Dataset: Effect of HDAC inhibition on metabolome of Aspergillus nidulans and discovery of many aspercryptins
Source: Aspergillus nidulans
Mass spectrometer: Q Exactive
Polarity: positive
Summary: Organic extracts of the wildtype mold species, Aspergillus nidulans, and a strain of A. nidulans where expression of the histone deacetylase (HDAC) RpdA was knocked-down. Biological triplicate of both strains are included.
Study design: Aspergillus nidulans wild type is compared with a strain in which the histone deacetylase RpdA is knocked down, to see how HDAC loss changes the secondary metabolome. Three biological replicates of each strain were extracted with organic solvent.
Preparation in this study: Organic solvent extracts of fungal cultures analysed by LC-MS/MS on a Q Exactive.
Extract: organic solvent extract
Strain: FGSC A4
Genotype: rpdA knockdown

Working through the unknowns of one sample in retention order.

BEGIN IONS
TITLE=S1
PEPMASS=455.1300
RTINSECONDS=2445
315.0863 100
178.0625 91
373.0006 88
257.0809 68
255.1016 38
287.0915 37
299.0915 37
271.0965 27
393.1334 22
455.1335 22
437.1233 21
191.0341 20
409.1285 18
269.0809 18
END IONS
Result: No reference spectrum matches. No formula scored well.

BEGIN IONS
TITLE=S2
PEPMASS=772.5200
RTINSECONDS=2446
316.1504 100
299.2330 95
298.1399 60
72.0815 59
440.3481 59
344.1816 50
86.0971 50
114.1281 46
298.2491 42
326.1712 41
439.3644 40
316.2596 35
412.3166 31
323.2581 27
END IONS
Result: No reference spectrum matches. No formula scored well. By mass alone: 114.1281 C7H16N+, 86.0971 C5H12N+, 72.0815 C4H10N+.

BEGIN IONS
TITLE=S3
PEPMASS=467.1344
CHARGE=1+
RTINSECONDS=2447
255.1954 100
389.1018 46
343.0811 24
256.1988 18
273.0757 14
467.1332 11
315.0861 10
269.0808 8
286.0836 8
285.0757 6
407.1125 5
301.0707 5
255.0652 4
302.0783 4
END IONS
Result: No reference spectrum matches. Ranked ion formulas (unconfirmed): C17H27N2O11S+ 0.18.
